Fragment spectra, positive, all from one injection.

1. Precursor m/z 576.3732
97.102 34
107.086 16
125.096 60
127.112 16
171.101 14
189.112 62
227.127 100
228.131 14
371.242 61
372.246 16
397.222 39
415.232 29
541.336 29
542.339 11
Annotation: Tentative composition C29H54NO10+. Eluted at 5.4 min.
Assigned peaks: 97.102 C7H13+; 107.086 C8H11+; 127.112 C8H15O+; 171.101 C9H15O3+; 189.112 C9H17O4+; 227.127 C12H19O4+; 371.242 C20H35O6+; 415.232 C21H35O8+ (C8H19NO2 lost); 541.336 C29H49O9+ (H2O + NH3 lost)

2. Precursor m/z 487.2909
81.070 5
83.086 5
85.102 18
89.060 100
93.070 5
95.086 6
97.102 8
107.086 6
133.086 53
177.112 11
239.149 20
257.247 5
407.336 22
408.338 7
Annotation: Tentatively C12-alkyl-5-ethoxy-sulfate, CCCCCCCCCCCCOCCOCCOCCOCCOCCOS(=O)(=O)O or a related isomer (C22H46O9S, [M+H]+). Estimated probability 0.60. Eluted at 5.4 min.
Chance of each structure for C22H46O9S [M+H]+: 60% C12-alkyl-5-ethoxy-sulfate, CCCCCCCCCCCCOCCOCCOCCOCCOCCOS(=O)(=O)O; 40% none of these
Assigned peaks: 81.070 C6H9+; 83.086 C6H11+; 85.102 C6H13+; 89.060 C4H9O2+; 93.070 C7H9+; 95.086 C7H11+; 97.102 C7H13+; 107.086 C8H11+; 177.112 C8H17O4+; 239.149 C10H23O6+; 257.247 C16H33O2+; 407.336 C22H47O6+ (SO3 lost)

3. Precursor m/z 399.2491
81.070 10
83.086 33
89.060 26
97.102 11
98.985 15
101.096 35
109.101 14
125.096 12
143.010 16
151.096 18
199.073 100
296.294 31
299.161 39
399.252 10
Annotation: [M+H]+ of C18H39O7P, probably Tri(butoxyethyl)phosphate, CCCCOCCOP(=O)(OCCOCCCC)OCCOCCCC. Likely class: Organic phosphoric acids and derivatives. Estimated probability 0.88. Eluted at 5.3 min.
Chance of each structure for C18H39O7P [M+H]+: 88% Tri(butoxyethyl)phosphate, CCCCOCCOP(=O)(OCCOCCCC)OCCOCCCC; 12% none of these
Assigned peaks: 81.070 C6H9+; 83.086 C6H11+; 89.060 C4H9O2+; 97.102 C7H13+; 98.985 H4O4P+; 101.096 C6H13O+; 109.101 C8H13+; 143.010 C2H8O5P+; 151.096 C6H15O4+; 199.073 C6H16O5P+; 299.161 C12H28O6P+ (C6H12O lost); 399.252 precursor

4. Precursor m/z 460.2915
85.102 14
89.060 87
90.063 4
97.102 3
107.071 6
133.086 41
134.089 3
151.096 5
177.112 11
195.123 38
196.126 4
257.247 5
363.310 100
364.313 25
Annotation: [M+NH4]+ of C20H42O8S; probably CCCCCCCCCCCCOCCOCCOCCOCCOS(=O)(=O)O or a near isomer. Estimated probability 0.75. Eluted at 5.4 min.
Chance of each structure for C20H42O8S [M+NH4]+: 75% CCCCCCCCCCCCOCCOCCOCCOCCOS(=O)(=O)O; 25% none of these
Assigned peaks: 85.102 C6H13+; 89.060 C4H9O2+; 107.071 C4H11O3+; 151.096 C6H15O4+; 177.112 C8H17O4+; 195.123 C8H19O5+; 257.247 C16H33O2+; 363.310 C20H43O5+ (H3NO3S lost)

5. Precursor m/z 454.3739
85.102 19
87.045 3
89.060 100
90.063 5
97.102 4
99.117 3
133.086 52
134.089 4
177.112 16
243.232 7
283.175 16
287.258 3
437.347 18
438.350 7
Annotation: Tentatively CCCCCCCCCCCOCCOCCOCCOCCOCCOCCO or a related isomer (C23H48O7, [M+NH4]+). Likely class: Organooxygen compounds. Estimated probability 0.66. Eluted at 5.4 min.
Chance of each structure for C23H48O7 [M+NH4]+: 66% CCCCCCCCCCCOCCOCCOCCOCCOCCOCCO; 34% none of these
Assigned peaks: 85.102 C6H13+; 89.060 C4H9O2+; 177.112 C8H17O4+; 243.232 C15H31O2+; 283.175 C12H27O7+ (C11H25N lost); 437.347 C23H49O7+ (NH3 lost)

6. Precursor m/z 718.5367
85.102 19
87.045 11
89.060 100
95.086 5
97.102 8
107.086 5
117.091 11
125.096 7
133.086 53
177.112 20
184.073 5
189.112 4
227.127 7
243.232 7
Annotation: Formula candidates: C39H77NO8P+ (score 0.84, explains 94%). Top candidate: [M+H]+ of C39H76NO8P. If C39H77NO8P+: main product ions: 243.232 C15H31O2+, 227.127 C12H19O4+, 189.112 C9H17O4+, 184.073 C5H15NO4P+, 117.091 C6H13O2+, 107.086 C8H11+, 97.102 C7H13+, 95.086 C7H11+, 87.045 C4H7O2+, 85.102 C6H13+. Eluted at 5.4 min.

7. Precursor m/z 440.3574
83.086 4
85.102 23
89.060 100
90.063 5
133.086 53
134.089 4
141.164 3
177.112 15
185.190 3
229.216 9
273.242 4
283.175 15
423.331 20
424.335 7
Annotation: Tentatively CCCCCCCCCCOCCOCCOCCOCCOCCOCCO or a related isomer (C22H46O7, [M+NH4]+). Likely class: Organooxygen compounds. Estimated probability 0.51. Eluted at 5.3 min.
Chance of each structure for C22H46O7 [M+NH4]+: 40% CCCCCCCCCCOCCOCCOCCOCCOCCOCCO; 6% CC(C)CCCCCCCOCCOCCOCCOCCOCCOCCO; 54% none of these
Assigned peaks: 85.102 C6H13+; 89.060 C4H9O2+; 177.112 C8H17O4+; 229.216 C14H29O2+; 283.175 C12H27O7+ (C10H23N lost); 423.331 C22H47O7+ (NH3 lost)

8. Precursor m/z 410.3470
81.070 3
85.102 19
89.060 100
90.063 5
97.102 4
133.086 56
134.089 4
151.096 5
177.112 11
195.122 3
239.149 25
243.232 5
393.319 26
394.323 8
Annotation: Tentatively 2-[2-[2-[2-(2-undecoxyethoxy)ethoxy]ethoxy]ethoxy]ethanol, CCCCCCCCCCCOCCOCCOCCOCCOCCO or a related isomer (C21H44O6, [M+NH4]+). Likely class: Organooxygen compounds. Estimated probability 0.65. Eluted at 5.4 min.
Chance of each structure for C21H44O6 [M+NH4]+: 65% 2-[2-[2-[2-(2-undecoxyethoxy)ethoxy]ethoxy]ethoxy]ethanol, CCCCCCCCCCCOCCOCCOCCOCCOCCO; 5% CC(C)CCCCCCCCOCCOCCOCCOCCOCCO; 30% none of these
Assigned peaks: 85.102 C6H13+; 97.102 C7H13+; 151.096 C6H15O4+; 239.149 C10H23O6+ (C11H25N lost); 393.319 C21H45O6+ (NH3 lost)

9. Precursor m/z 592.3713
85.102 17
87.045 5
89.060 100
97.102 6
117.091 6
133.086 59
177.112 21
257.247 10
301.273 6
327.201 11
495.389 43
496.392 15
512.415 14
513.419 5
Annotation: Tentatively CCCCCCCCCCCCOCCOCCOCCOCCOCCOCCOCCOS(=O)(=O)O or a related isomer (C26H54O11S, [M+NH4]+). Estimated probability 0.56. Eluted at 5.5 min.
Chance of each structure for C26H54O11S [M+NH4]+: 56% CCCCCCCCCCCCOCCOCCOCCOCCOCCOCCOCCOS(=O)(=O)O; 44% none of these
Assigned peaks: 85.102 C6H13+; 87.045 C4H7O2+; 89.060 C4H9O2+; 97.102 C7H13+; 117.091 C6H13O2+; 177.112 C8H17O4+; 257.247 C16H33O2+; 301.273 C18H37O3+; 327.201 C14H31O8+; 495.389 C26H55O8+ (H3NO3S lost)

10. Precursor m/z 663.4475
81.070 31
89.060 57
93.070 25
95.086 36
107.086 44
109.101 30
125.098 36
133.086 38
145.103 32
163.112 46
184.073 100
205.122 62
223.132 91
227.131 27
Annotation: By mass alone: 109.101 C8H13+, 107.086 C8H11+, 95.086 C7H11+, 93.070 C7H9+, 89.060 C4H9O2+, 81.070 C6H9+. Eluted at 5.4 min.

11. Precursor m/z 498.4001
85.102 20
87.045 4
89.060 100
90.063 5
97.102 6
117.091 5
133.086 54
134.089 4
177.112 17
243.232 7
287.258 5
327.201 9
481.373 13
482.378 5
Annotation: Tentatively CCCCCCCCCCCOCCOCCOCCOCCOCCOCCOCCO or a related isomer (C25H52O8, [M+NH4]+). Likely class: Organooxygen compounds. Estimated probability 0.56. Eluted at 5.4 min.
Chance of each structure for C25H52O8 [M+NH4]+: 56% CCCCCCCCCCCOCCOCCOCCOCCOCCOCCOCCO; 44% none of these
Assigned peaks: 85.102 C6H13+; 89.060 C4H9O2+; 97.102 C7H13+; 117.091 C6H13O2+; 177.112 C8H17O4+; 243.232 C15H31O2+; 327.201 C14H31O8+ (C11H25N lost); 481.373 C25H53O8+ (NH3 lost)

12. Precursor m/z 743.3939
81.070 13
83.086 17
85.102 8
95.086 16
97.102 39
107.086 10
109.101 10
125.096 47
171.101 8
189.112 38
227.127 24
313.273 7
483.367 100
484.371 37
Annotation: A weak lead: PI 25:1;O2, C34H63O15P, [M+H]+. This scan alone may not settle the call. Estimated probability 0.56. Eluted at 5.4 min.
Assigned peaks: 81.070 C6H9+; 83.086 C6H11+; 85.102 C6H13+; 95.086 C7H11+; 97.102 C7H13+; 107.086 C8H11+; 109.101 C8H13+; 171.101 C9H15O3+; 189.112 C9H17O4+; 227.127 C12H19O4+; 313.273 C19H37O3+; 483.367 C28H51O6+

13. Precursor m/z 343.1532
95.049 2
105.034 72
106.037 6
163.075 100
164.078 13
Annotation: [M+H]+ of C20H22O5; best candidate, uncertain: Di(propylene glycol) dibenzoate, CC(COCC(C)OC(=O)c1ccccc1)OC(=O)c1ccccc1. Likely class: Benzene and substituted derivatives. Estimated probability 0.61. Eluted at 5.3 min.
Chance of each structure for C20H22O5 [M+H]+: 61% Di(propylene glycol) dibenzoate, CC(COCC(C)OC(=O)c1ccccc1)OC(=O)c1ccccc1; 11% 2-(2-benzoyloxypropoxy)propyl benzoate, CC(COC(=O)c1ccccc1)OCC(C)OC(=O)c1ccccc1; 10% 3-(3-benzoyloxypropoxy)propyl benzoate, O=C(OCCCOCCCOC(=O)c1ccccc1)c1ccccc1; 9% 2-(1-benzoyloxypropan-2-yloxy)propyl benzoate, CC(COC(=O)c1ccccc1)OC(C)COC(=O)c1ccccc1; 9% none of these
Assigned peaks: 105.034 C7H5O+; 163.075 C10H11O2+ (C10H12O3 lost)

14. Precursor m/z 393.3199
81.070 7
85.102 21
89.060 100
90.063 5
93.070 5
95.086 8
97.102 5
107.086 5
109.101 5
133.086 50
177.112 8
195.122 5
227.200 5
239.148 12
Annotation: Likely formula C21H44O6 ([M+H]+, ion C21H45O6+). Estimated probability 0.75. Eluted at 5.4 min.
Chance of each structure for C21H44O6 [M+H]+: 34% 2-[2-[2-[2-(2-undecoxyethoxy)ethoxy]ethoxy]ethoxy]ethanol, CCCCCCCCCCCOCCOCCOCCOCCOCCO; 5% CCCCCCC(C)CCCOCCOCCOCCOCCOCCO; 4% CCCCCCCC(C)CCOCCOCCOCCOCCOCCO; 57% none of these
Assigned peaks: 81.070 C6H9+; 85.102 C6H13+; 93.070 C7H9+; 95.086 C7H11+; 97.102 C7H13+; 107.086 C8H11+; 109.101 C8H13+; 195.122 C8H19O5+ (C13H26O lost); 239.148 C10H23O6+ (C11H22 lost)

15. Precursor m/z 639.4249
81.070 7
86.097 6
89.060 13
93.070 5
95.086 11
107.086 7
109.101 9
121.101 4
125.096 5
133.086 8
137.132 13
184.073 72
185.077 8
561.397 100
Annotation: By mass alone: 137.132 C10H17+, 109.101 C8H13+, 107.086 C8H11+, 95.086 C7H11+, 89.060 C4H9O2+, 86.097 C5H12N+, 81.070 C6H9+. Eluted at 5.4 min.

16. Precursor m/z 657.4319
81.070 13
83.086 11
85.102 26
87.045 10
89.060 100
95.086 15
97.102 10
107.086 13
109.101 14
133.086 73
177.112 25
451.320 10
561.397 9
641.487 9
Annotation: By mass alone: 109.101 C8H13+, 107.086 C8H11+, 97.102 C7H13+, 95.086 C7H11+, 89.060 C4H9O2+, 87.045 C4H7O2+, 85.102 C6H13+, 83.086 C6H11+, 81.070 C6H9+. Formula candidates: C32H66O11P+ (score 0.49, explains 96%); C34H61N2O10+ (score 0.37, explains 92%); C37H62NaO8+ (score 0.13, explains 92%). Eluted at 5.4 min.

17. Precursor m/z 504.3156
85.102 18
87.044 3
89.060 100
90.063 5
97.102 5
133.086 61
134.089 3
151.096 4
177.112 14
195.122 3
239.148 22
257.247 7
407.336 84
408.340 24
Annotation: By mass alone: 89.060 C4H9O2+, 85.102 C6H13+. Eluted at 5.4 min.

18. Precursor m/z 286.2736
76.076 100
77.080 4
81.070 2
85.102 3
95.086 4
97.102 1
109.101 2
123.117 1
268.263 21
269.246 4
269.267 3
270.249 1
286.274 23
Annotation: Tentatively N-(2-hydroxypropyl)tetradecanamide, CCCCCCCCCCCCCC(=O)NCC(C)O or a related isomer (C17H35NO2, [M+H]+). Estimated probability 0.63. Eluted at 5.4 min.
Chance of each structure for C17H35NO2 [M+H]+: 63% N-(2-hydroxypropyl)tetradecanamide, CCCCCCCCCCCCCC(=O)NCC(C)O; 37% none of these
Assigned peaks: 76.076 C3H10NO+; 95.086 C7H11+ (C10H25NO2 lost); 268.263 C17H34NO+ (H2O lost); 286.274 precursor

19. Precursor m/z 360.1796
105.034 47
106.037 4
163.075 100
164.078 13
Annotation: [M+NH4]+ of C20H22O5; best candidate, uncertain: Di(propylene glycol) dibenzoate, CC(COCC(C)OC(=O)c1ccccc1)OC(=O)c1ccccc1. Estimated probability 0.63. Eluted at 5.3 min.
Chance of each structure for C20H22O5 [M+NH4]+: 63% Di(propylene glycol) dibenzoate, CC(COCC(C)OC(=O)c1ccccc1)OC(=O)c1ccccc1; 14% 2-(2-benzoyloxypropoxy)propyl benzoate, CC(COC(=O)c1ccccc1)OCC(C)OC(=O)c1ccccc1; 6% 2-(1-benzoyloxypropan-2-yloxy)propyl benzoate, CC(COC(=O)c1ccccc1)OC(C)COC(=O)c1ccccc1; 4% 3-(3-benzoyloxypropoxy)propyl benzoate, O=C(OCCCOCCCOC(=O)c1ccccc1)c1ccccc1; 13% none of these
Assigned peaks: 105.034 C7H5O+; 163.075 C10H11O2+ (C10H15NO3 lost)

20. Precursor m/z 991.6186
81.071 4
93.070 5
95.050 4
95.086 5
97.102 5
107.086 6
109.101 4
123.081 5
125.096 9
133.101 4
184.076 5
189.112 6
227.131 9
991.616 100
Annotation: By mass alone: 109.101 C8H13+, 107.086 C8H11+, 97.102 C7H13+, 95.086 C7H11+, 93.070 C7H9+. Eluted at 5.4 min.

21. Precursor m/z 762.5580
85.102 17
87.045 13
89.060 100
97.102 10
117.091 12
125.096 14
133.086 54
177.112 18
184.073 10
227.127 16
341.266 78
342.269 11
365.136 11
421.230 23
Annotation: Likely formula C37H76O14 ([M+NH4]+, ion C37H80NO14+). This scan alone may not settle the call. Estimated probability 0.80. Eluted at 5.4 min.
Chance of each structure for C37H76O14 [M+NH4]+: 33% CCCCCCCCCCCOCCOCCOCCOCCOCCOCCOCCOCCOCCOCCOCCOCCOCCO; 67% none of these
Assigned peaks: 85.102 C6H13+; 87.045 C4H7O2+; 89.060 C4H9O2+; 97.102 C7H13+; 117.091 C6H13O2+; 177.112 C8H17O4+; 227.127 C12H19O4+

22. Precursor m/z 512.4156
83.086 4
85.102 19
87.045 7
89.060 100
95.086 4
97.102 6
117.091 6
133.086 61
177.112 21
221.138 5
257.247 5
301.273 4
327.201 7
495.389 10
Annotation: Tentatively Dodecylheptaglycol, CCCCCCCCCCCCOCCOCCOCCOCCOCCOCCOCCO or a related isomer (C26H54O8, [M+NH4]+). Likely class: Organooxygen compounds. Estimated probability 0.69. Eluted at 5.5 min.
Chance of each structure for C26H54O8 [M+NH4]+: 69% Dodecylheptaglycol, CCCCCCCCCCCCOCCOCCOCCOCCOCCOCCOCCO; 31% none of these
Assigned peaks: 85.102 C6H13+; 87.045 C4H7O2+; 89.060 C4H9O2+; 97.102 C7H13+; 117.091 C6H13O2+; 177.112 C8H17O4+; 221.138 C10H21O5+; 257.247 C16H33O2+; 327.201 C14H31O8+ (C12H27N lost); 495.389 C26H55O8+ (NH3 lost)

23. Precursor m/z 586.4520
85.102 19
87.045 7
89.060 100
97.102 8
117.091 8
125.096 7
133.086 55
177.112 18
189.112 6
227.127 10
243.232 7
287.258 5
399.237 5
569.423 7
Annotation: Tentatively CCCCCCCCCCCOCCOCCOCCOCCOCCOCCOCCOCCOCCO or a related isomer (C29H60O10, [M+NH4]+). Likely class: Organooxygen compounds. Estimated probability 0.59. Eluted at 5.4 min.
Chance of each structure for C29H60O10 [M+NH4]+: 59% CCCCCCCCCCCOCCOCCOCCOCCOCCOCCOCCOCCOCCO; 41% none of these
Assigned peaks: 85.102 C6H13+; 87.045 C4H7O2+; 89.060 C4H9O2+; 97.102 C7H13+; 117.091 C6H13O2+; 177.112 C8H17O4+; 189.112 C9H17O4+; 227.127 C12H19O4+; 243.232 C15H31O2+; 287.258 C17H35O3+

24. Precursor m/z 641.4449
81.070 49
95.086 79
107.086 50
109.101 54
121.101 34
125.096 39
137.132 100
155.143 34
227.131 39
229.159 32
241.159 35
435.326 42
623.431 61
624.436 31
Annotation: Tentatively CCCCCCCCCCCC(=O)OCCOCCOCCOCCOCCOCCOCCOCCOCCOCCO or a related isomer (C32H64O12, [M+H]+). This scan alone may not settle the call. Estimated probability 0.58. Eluted at 5.3 min.
Chance of each structure for C32H64O12 [M+H]+: 58% CCCCCCCCCCCC(=O)OCCOCCOCCOCCOCCOCCOCCOCCOCCOCCO; 42% none of these
Assigned peaks: 81.070 C6H9+; 95.086 C7H11+; 107.086 C8H11+; 109.101 C8H13+; 137.132 C10H17+; 155.143 C10H19O+; 229.159 C16H21O+; 241.159 C17H21O+

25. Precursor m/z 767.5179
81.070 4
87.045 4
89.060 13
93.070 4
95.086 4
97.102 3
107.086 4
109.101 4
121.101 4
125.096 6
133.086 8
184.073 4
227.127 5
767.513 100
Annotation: By mass alone: 109.101 C8H13+, 107.086 C8H11+, 97.102 C7H13+, 95.086 C7H11+, 93.070 C7H9+, 89.060 C4H9O2+, 87.045 C4H7O2+, 81.070 C6H9+. Eluted at 5.4 min.

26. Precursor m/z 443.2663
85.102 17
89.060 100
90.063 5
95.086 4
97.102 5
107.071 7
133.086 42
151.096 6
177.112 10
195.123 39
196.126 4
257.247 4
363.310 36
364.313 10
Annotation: [M+H]+ of C20H42O8S; probably CCCCCCCCCCCCOCCOCCOCCOCCOS(=O)(=O)O or a near isomer. Likely class: Organic sulfuric acids and derivatives. Estimated probability 0.73. Eluted at 5.4 min.
Chance of each structure for C20H42O8S [M+H]+: 73% CCCCCCCCCCCCOCCOCCOCCOCCOS(=O)(=O)O; 27% none of these
Assigned peaks: 85.102 C6H13+; 89.060 C4H9O2+; 95.086 C7H11+; 97.102 C7H13+; 107.071 C4H11O3+; 151.096 C6H15O4+; 177.112 C8H17O4+; 195.123 C8H19O5+; 363.310 C20H43O5+ (SO3 lost)

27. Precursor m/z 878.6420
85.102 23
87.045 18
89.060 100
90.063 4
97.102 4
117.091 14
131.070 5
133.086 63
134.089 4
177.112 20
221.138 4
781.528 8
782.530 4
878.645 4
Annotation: Likely formula C43H88O16 ([M+NH4]+, ion C43H92NO16+). Estimated probability 0.71. Eluted at 5.5 min.
Chance of each structure for C43H88O16 [M+NH4]+: 36% CCCCCCCCCCCCCOCCOCCOCCOCCOCCOCCOCCOCCOCCOCCOCCOCCOCCOCCOCCO; 7% CC(C)CCCCCCCCCCOCCOCCOCCOCCOCCOCCOCCOCCOCCOCCOCCOCCOCCOCCOCCO; 57% none of these
Assigned peaks: 85.102 C6H13+; 87.045 C4H7O2+; 89.060 C4H9O2+; 117.091 C6H13O2+; 131.070 C6H11O3+; 177.112 C8H17O4+; 221.138 C10H21O5+; 878.645 precursor

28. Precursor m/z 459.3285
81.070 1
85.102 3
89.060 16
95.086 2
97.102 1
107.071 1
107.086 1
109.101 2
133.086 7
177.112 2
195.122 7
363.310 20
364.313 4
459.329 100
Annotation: By mass alone: 109.101 C8H13+, 107.086 C8H11+, 107.071 C4H11O3+, 97.102 C7H13+, 95.086 C7H11+, 89.060 C4H9O2+, 85.102 C6H13+, 81.070 C6H9+. Eluted at 5.4 min.

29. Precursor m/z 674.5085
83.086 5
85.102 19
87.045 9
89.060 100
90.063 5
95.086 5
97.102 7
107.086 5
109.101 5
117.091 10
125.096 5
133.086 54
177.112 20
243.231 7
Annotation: By mass alone: 117.091 C6H13O2+, 107.086 C8H11+, 97.102 C7H13+, 89.060 C4H9O2+, 87.045 C4H7O2+, 85.102 C6H13+. Eluted at 5.4 min.

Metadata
Listed for the study as a whole: Homo sapiens, environmental samples
MS platform: Orbitrap (Q-Exactive)
Study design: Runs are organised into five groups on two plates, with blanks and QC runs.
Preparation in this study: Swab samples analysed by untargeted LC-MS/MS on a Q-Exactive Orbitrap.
Material: swab
